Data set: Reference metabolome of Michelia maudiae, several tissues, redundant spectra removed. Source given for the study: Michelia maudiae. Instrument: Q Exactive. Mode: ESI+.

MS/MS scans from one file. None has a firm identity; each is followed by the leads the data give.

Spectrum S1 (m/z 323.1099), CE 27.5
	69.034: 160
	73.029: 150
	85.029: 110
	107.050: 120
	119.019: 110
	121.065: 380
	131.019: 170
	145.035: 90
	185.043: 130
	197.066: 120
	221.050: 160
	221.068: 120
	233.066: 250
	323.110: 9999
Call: C14H20NaO7+; most likely C14H20O7 as [M+Na]+. No structure assigned. Estimated probability 0.70.
Peaks: m/z 323.110 precursor | m/z 233.066 C9H13O7+ loss of C5H7Na | m/z 197.066 C6H13O7+ | m/z 185.043 C6H10NaO5+ | m/z 121.065 C8H9O+ | m/z 107.050 C7H7O+ | m/z 85.029 C4H5O2+ | m/z 73.029 C3H5O2+ | m/z 69.034 C4H5O+
Possible structures for C14H20O7 [M+Na]+ (probability): 0.33 Salidroside, OCC1OC(OCCc2ccc(O)cc2)C(O)C(O)C1O | 0.67 not listed

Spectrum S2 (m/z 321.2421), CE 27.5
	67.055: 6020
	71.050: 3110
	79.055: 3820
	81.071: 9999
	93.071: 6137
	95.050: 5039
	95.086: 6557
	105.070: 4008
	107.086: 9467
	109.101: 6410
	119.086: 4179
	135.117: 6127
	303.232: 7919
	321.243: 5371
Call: C20H33O3+; most likely C20H32O3 as [M+H]+. No structure assigned. Estimated probability 0.82.
Peaks: m/z 321.243 precursor | m/z 303.232 C20H31O2+ loss of H2O | m/z 135.117 C10H15+ | m/z 119.086 C9H11+ | m/z 109.101 C8H13+ | m/z 107.086 C8H11+ | m/z 105.070 C8H9+ | m/z 95.086 C7H11+ | m/z 95.050 C6H7O+ | m/z 93.071 C7H9+ | m/z 81.071 C6H9+ | m/z 79.055 C6H7+ | m/z 71.050 C4H7O+ | m/z 67.055 C5H7+

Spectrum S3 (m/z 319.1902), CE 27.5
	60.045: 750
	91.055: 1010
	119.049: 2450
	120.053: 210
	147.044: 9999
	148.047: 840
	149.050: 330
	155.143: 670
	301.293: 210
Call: C19H27O4+; most likely C19H26O4 as [M+H]+. No structure assigned. Estimated probability 0.88.
Peaks: m/z 155.143 C10H19O+ | m/z 147.044 C9H7O2+ | m/z 119.049 C8H7O+ | m/z 91.055 C7H7+

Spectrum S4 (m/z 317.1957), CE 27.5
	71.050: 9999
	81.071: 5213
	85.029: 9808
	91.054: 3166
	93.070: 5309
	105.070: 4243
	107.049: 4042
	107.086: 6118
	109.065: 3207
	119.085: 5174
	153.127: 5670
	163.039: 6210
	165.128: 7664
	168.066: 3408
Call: Fragments with one fitting formula: 165.128 C11H17O+, 153.127 C10H17O+, 109.065 C7H9O+, 107.086 C8H11+, 107.049 C7H7O+, 105.070 C8H9+, 93.070 C7H9+, 91.054 C7H7+, 85.029 C4H5O2+, 81.071 C6H9+. Often a marker: 91.054 (benzyl or tropylium); isomers are possible. No confident formula. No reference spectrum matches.

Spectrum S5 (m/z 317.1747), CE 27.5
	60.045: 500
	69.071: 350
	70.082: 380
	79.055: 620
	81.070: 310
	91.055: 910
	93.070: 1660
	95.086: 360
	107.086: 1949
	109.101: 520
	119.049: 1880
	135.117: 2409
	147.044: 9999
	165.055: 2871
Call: C19H25O4+; most likely C19H24O4 as [M+H]+. No structure assigned. Estimated probability 0.73.
Peaks: m/z 165.055 C9H9O3+ | m/z 147.044 C9H7O2+ | m/z 135.117 C10H15+ | m/z 119.049 C8H7O+ | m/z 109.101 C8H13+ | m/z 107.086 C8H11+ | m/z 93.070 C7H9+ | m/z 91.055 C7H7+ | m/z 79.055 C6H7+

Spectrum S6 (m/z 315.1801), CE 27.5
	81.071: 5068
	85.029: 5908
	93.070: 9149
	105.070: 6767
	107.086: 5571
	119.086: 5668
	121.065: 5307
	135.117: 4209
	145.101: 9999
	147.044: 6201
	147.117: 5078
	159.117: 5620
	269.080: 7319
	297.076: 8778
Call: Ion formula probably C16H27O6+. Estimated probability 0.70.
Peaks: m/z 159.117 C12H15+ | m/z 147.117 C11H15+ | m/z 147.044 C9H7O2+ | m/z 145.101 C11H13+ | m/z 135.117 C10H15+ | m/z 121.065 C8H9O+ | m/z 119.086 C9H11+ | m/z 107.086 C8H11+ | m/z 105.070 C8H9+ | m/z 93.070 C7H9+ | m/z 85.029 C4H5O2+ | m/z 81.071 C6H9+

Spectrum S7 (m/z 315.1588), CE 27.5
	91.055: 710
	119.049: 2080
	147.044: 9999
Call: C19H23O4+; most likely C19H22O4 as [M+H]+. No structure assigned. Estimated probability 0.79.
Peaks: m/z 147.044 C9H7O2+ | m/z 119.049 C8H7O+ | m/z 91.055 C7H7+

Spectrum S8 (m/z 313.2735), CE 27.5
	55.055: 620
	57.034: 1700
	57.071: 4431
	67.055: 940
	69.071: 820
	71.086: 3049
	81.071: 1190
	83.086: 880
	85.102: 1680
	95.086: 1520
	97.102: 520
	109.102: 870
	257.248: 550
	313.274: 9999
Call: Probably MG 16:0, C19H38O4, as [M+H-H2O]+. Estimated probability 0.84.
Peaks: m/z 313.274 precursor | m/z 257.248 C16H33O2+ loss of C3H4O | m/z 109.102 C8H13+ | m/z 97.102 C7H13+ | m/z 95.086 C7H11+ | m/z 85.102 C6H13+ | m/z 83.086 C6H11+ | m/z 81.071 C6H9+ | m/z 71.086 C5H11+ | m/z 69.071 C5H9+ | m/z 67.055 C5H7+ | m/z 57.071 C4H9+ | m/z 57.034 C3H5O+ | m/z 55.055 C4H7+

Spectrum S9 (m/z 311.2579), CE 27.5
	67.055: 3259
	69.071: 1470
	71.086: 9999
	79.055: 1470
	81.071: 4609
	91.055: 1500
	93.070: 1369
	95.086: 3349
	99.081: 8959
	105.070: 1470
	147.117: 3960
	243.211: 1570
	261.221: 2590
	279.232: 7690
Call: A weak lead: FA 18:2;O methyl ester, C19H34O3, [M+H]+. Estimated probability 0.65.
Peaks: m/z 279.232 C18H31O2+ loss of CH4O | m/z 261.221 C18H29O+ loss of CH6O2 | m/z 243.211 C18H27+ loss of CH8O3 | m/z 147.117 C11H15+ | m/z 105.070 C8H9+ | m/z 99.081 C6H11O+ | m/z 95.086 C7H11+ | m/z 93.070 C7H9+ | m/z 91.055 C7H7+ | m/z 81.071 C6H9+ | m/z 79.055 C6H7+ | m/z 71.086 C5H11+ | m/z 69.071 C5H9+ | m/z 67.055 C5H7+

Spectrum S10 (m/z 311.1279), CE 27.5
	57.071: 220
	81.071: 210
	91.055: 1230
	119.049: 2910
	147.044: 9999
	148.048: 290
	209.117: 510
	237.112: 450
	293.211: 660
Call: C19H19O4+; most likely C19H18O4 as [M+H]+. No structure assigned. Likely class: Cinnamic acids and derivatives. Estimated probability 0.83.
Peaks: m/z 147.044 C9H7O2+ | m/z 119.049 C8H7O+ | m/z 91.055 C7H7+
Possible structures for C19H18O4 [M+H]+ (probability): 0.49 CC=Cc1ccc(OC(=O)C=Cc2ccc(O)cc2)c(OC)c1 | 0.51 not listed

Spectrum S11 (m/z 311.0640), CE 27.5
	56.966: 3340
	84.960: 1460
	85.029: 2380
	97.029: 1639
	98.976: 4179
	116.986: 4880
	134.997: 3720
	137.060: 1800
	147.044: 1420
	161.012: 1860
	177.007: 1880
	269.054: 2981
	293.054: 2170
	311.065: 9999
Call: Likely calcium adduct ion: CaC9H19O9+. Estimated probability 0.55.

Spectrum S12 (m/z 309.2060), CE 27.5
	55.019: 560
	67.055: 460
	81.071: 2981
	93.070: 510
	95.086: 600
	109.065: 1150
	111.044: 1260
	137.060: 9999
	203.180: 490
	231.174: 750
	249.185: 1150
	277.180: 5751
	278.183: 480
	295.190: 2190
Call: C18H29O4+; most likely C18H28O4 as [M+H]+. No structure assigned. Estimated probability 0.78.
Peaks: m/z 295.190 C17H27O4+ loss of CH2 | m/z 277.180 C17H25O3+ loss of CH4O | m/z 249.185 C16H25O2+ loss of C2H4O2 | m/z 231.174 C16H23O+ loss of C2H6O3 | m/z 203.180 C15H23+ | m/z 137.060 C8H9O2+ | m/z 111.044 C6H7O2+ | m/z 109.065 C7H9O+ | m/z 95.086 C7H11+ | m/z 93.070 C7H9+ | m/z 81.071 C6H9+ | m/z 67.055 C5H7+ | m/z 55.019 C3H3O+

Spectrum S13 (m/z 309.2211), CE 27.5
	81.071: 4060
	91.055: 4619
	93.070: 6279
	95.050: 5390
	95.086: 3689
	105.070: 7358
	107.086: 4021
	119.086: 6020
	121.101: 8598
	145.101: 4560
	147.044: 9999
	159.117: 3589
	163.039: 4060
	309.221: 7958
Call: Ion formula C22H29O+; adduct and structure open. Estimated probability 0.97.
Peaks: m/z 309.221 precursor | m/z 159.117 C12H15+ | m/z 145.101 C11H13+ | m/z 121.101 C9H13+ | m/z 119.086 C9H11+ | m/z 107.086 C8H11+ | m/z 105.070 C8H9+ | m/z 95.086 C7H11+ | m/z 95.050 C6H7O+ | m/z 93.070 C7H9+ | m/z 91.055 C7H7+ | m/z 81.071 C6H9+
Possible structures (probability): 0.19 CC(C=CC=C(C)C=CC1C(C)=CC(O)CC1(C)C)=CC=CC=O as [M+H-H2O]+ | 0.11 CC(C=CC=C(C)C=CC=CC1=C(C)C=CCC1(C)C)=CC=O as [M+H]+ | 0.04 2,6,11,15-tetramethyloctadeca-2,4,6,8,10,12,14,16-octaenal, CC=CC(C)=CC=CC(C)=CC=CC=C(C)C=CC=C(C)C=O as [M+H]+ | 0.66 not listed

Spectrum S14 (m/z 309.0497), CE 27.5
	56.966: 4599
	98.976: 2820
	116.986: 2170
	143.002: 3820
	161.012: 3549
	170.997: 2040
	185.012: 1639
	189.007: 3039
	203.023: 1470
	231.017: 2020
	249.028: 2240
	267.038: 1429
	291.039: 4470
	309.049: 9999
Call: Likely calcium adduct ion: CaC9H17O9+. Estimated probability 0.89.

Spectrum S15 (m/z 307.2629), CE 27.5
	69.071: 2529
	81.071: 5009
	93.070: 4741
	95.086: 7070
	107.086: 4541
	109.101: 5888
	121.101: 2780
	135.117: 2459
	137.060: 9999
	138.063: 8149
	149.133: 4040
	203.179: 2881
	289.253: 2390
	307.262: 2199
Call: C20H35O2+; most likely C20H34O2 as [M+H]+. No structure assigned. Estimated probability 0.77.
Peaks: m/z 307.262 precursor | m/z 289.253 C20H33O+ loss of H2O | m/z 203.179 C15H23+ | m/z 149.133 C11H17+ | m/z 137.060 C8H9O2+ | m/z 135.117 C10H15+ | m/z 121.101 C9H13+ | m/z 109.101 C8H13+ | m/z 107.086 C8H11+ | m/z 95.086 C7H11+ | m/z 93.070 C7H9+ | m/z 81.071 C6H9+ | m/z 69.071 C5H9+

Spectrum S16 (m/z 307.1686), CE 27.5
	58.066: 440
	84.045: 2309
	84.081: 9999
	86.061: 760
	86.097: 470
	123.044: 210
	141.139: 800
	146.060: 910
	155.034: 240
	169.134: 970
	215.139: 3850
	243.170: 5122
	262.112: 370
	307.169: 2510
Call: Tentative formulas, best first: C13H27N2O4S+ (score 0.57, explains 94%). If right, neutral C13H26N2O4S, [M+H]+. Assuming C13H27N2O4S+: main product ions: 243.170 C12H23N2O3+, 215.139 C10H19N2O3+, 169.134 C9H17N2O+, 146.060 C9H8NO+, 141.139 C8H17N2+, 86.097 C5H12N+, 86.061 C4H8NO+, 84.081 C5H10N+, 84.045 C4H6NO+, 58.066 C3H8N+. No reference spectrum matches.

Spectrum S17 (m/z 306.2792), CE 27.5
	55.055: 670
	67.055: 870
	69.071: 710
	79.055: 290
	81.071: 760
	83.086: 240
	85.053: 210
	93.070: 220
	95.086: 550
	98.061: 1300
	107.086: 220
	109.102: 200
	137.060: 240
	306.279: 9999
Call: C20H36NO+; most likely C20H35NO as [M+H]+. No structure assigned. Estimated probability 0.72.
Peaks: m/z 306.279 precursor | m/z 109.102 C8H13+ | m/z 107.086 C8H11+ | m/z 98.061 C5H8NO+ | m/z 95.086 C7H11+ | m/z 93.070 C7H9+ | m/z 83.086 C6H11+ | m/z 81.071 C6H9+ | m/z 79.055 C6H7+ | m/z 69.071 C5H9+ | m/z 67.055 C5H7+ | m/z 55.055 C4H7+
Possible structures for C20H35NO [M+H]+ (probability): 0.49 2-[(8Z,11Z)-heptadeca-8,11-dienyl]-4,5-dihydro-1,3-oxazole, CCCCCC=CCC=CCCCCCCCC1=NCCO1 | 0.51 not listed

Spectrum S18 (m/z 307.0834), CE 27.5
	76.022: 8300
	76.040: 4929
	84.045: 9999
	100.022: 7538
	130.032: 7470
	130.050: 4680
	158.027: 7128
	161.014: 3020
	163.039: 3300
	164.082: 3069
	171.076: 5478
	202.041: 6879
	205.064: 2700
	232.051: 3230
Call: Losses from the precursor: C2H5NO2 to 232.051. Fragments with one fitting formula: 84.045 C4H6NO+, 76.040 C2H6NO2+. Often a marker: 84.045 (glutamate or glutamine fragment); isomers are possible. No confident formula. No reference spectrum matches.

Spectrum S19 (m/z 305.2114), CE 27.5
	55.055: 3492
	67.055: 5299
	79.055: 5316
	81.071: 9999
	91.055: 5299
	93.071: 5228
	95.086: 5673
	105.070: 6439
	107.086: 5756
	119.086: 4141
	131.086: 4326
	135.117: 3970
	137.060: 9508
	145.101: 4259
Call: Fragments with one fitting formula: 145.101 C11H13+, 135.117 C10H15+, 131.086 C10H11+, 119.086 C9H11+, 107.086 C8H11+, 105.070 C8H9+, 95.086 C7H11+, 93.071 C7H9+, 91.055 C7H7+, 81.071 C6H9+, 79.055 C6H7+. Often a marker: 91.055 (benzyl or tropylium); isomers are possible. No confident formula. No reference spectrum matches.

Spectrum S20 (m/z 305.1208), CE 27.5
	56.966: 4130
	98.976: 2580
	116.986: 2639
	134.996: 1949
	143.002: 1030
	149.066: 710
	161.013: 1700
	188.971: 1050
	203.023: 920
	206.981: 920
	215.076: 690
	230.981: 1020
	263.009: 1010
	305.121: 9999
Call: Likely calcium adduct ion: CaC11H25N2O3S+. Estimated probability 0.52.

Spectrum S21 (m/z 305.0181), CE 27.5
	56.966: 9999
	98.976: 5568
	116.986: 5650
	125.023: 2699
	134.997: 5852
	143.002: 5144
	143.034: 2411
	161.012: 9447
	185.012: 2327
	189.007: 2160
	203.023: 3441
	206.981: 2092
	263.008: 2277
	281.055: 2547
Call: Likely calcium adduct ion: CaC9H13O9+. Estimated probability 0.79.

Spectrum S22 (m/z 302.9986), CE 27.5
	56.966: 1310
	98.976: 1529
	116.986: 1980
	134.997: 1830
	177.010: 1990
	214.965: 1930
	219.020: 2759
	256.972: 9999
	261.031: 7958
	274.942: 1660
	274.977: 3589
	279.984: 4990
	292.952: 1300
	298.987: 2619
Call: Likely metal adduct ion. Estimated probability 0.56.

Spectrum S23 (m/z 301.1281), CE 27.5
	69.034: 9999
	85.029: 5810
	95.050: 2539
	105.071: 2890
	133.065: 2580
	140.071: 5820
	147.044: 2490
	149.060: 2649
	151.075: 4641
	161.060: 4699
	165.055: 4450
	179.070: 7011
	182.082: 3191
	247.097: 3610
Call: Losses from the precursor: 3 H2O to 247.097. Fragments with one fitting formula: 140.071 C7H10NO2+, 105.071 C8H9+, 95.050 C6H7O+, 85.029 C4H5O2+. No confident formula. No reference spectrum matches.

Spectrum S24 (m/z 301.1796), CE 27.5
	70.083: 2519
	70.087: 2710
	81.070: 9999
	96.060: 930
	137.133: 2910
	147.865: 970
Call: Ion formula probably C19H25O3+. Estimated probability 0.86.
Peaks: m/z 137.133 C10H17+ | m/z 81.070 C6H9+

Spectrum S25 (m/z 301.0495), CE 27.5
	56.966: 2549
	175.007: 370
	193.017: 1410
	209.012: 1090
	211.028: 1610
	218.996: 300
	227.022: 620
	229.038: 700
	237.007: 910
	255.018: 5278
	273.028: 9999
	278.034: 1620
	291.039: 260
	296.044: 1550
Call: Likely metal adduct ion. Estimated probability 0.51.

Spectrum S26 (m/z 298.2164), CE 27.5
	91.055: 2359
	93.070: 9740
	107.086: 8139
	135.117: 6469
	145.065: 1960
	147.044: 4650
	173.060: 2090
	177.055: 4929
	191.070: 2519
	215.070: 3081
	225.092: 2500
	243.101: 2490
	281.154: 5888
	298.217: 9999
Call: Ion formula probably C20H28NO+. Estimated probability 0.89.
Peaks: m/z 298.217 precursor | m/z 145.065 C10H9O+ | m/z 135.117 C10H15+ | m/z 107.086 C8H11+ | m/z 93.070 C7H9+ | m/z 91.055 C7H7+

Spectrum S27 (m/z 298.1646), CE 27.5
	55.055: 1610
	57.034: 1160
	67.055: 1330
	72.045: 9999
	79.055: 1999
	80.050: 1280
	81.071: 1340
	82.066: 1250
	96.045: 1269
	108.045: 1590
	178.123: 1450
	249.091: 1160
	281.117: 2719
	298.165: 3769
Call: Ion formula probably C15H24NO5+. Estimated probability 0.57.
Peaks: m/z 298.165 precursor | m/z 178.123 C11H16NO+ | m/z 108.045 C6H6NO+ | m/z 96.045 C5H6NO+ | m/z 82.066 C5H8N+ | m/z 81.071 C6H9+ | m/z 80.050 C5H6N+ | m/z 79.055 C6H7+ | m/z 72.045 C3H6NO+ | m/z 67.055 C5H7+ | m/z 57.034 C3H5O+ | m/z 55.055 C4H7+

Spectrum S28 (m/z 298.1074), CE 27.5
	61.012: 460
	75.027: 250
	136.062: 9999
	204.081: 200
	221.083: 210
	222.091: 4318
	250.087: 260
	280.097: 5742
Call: Losses from the precursor: H2O to 280.097. Fragments with one fitting formula: 136.062 C5H6N5+. Often a marker: 136.062 (protonated adenine); isomers are possible. No confident formula. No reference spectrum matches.

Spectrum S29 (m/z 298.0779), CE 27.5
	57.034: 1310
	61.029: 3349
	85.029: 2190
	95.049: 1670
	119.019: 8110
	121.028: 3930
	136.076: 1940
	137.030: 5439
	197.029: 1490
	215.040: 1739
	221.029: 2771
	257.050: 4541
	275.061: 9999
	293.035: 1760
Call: Fragments with one fitting formula: 136.076 C8H10NO+, 95.049 C6H7O+, 85.029 C4H5O2+. Often a marker: 136.076 (tyrosine immonium); isomers are possible. No confident formula. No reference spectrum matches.
